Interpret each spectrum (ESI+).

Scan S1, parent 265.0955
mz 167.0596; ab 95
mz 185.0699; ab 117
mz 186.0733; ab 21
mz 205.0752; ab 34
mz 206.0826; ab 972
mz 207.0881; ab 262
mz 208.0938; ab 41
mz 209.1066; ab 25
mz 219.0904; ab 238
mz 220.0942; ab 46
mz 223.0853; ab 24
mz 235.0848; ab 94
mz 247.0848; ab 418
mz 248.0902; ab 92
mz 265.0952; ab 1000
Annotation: [M+H]+ of C16H12N2O2, probably Perlolyrine, OCc1ccc(-c2nccc3c2[nH]c2ccccc23)o1. Estimated probability 0.74. Eluted at 3.9 min.
Possible structures for C16H12N2O2 [M+H]+ (probability): Perlolyrine, OCc1ccc(-c2nccc3c2[nH]c2ccccc23)o1: 74%; none of these: 26%
Fragment ions: 167.0596 C11H7N2+; 185.0699 C11H9N2O+; 219.0904 C15H11N2+; 235.0848 C15H11N2O+; 247.0848 C16H11N2O+; 265.0952 precursor

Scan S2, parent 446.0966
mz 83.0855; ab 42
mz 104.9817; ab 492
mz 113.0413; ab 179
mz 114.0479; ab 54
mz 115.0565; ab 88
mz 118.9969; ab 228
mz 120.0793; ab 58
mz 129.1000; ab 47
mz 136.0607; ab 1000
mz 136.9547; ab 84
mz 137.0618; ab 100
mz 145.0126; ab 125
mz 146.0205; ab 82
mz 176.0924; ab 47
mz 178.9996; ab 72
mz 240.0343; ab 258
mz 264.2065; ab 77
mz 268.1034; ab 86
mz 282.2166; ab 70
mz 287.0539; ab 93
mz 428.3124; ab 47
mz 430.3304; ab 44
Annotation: No confident match or formula. Eluted at 4.0 min.

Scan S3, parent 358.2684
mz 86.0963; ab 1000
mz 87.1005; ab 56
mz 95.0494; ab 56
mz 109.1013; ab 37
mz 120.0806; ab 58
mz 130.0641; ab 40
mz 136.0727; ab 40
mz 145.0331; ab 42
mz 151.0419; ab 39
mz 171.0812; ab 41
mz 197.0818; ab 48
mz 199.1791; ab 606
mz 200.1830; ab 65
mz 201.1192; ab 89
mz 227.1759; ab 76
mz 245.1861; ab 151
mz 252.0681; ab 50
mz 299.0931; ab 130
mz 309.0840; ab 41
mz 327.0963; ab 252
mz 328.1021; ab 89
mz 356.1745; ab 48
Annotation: C18H36N3O4+; most likely C18H35N3O4 as [M+H]+. No structure assigned. Estimated probability 0.93. Eluted at 4.0 min.
Possible structures for C18H35N3O4 [M+H]+ (probability): Leu-leu-leu, CC(C)CC(N)C(=O)NC(CC(C)C)C(=O)NC(CC(C)C)C(=O)O: 15%; Ile-Ile-Ile, CCC(C)C(N)C(=O)NC(C(=O)NC(C(=O)O)C(C)CC)C(C)CC: 4%; none of these: 81%
Fragment ions: 86.0963 C5H12N+; 95.0494 C6H7O+; 120.0806 C8H10N+; 130.0641 C9H8N+; 199.1791 C11H23N2O+; 227.1759 C12H23N2O2+; 245.1861 C12H25N2O3+

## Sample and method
Source given for the study: food metagenome
Instrument: maXis
Study design: Global FoodOmics survey of thousands of food and beverage samples, ethanol-extracted and profiled by untargeted LC-MS/MS. It includes a cider fermentation time series of apple juice and skin sampled over fermentation days across orchards and apple varieties.
Method: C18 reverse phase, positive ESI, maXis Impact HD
Extract: ethanol-water
Material: food
Study: GFOP - Food - Plate1-26;28
MassIVE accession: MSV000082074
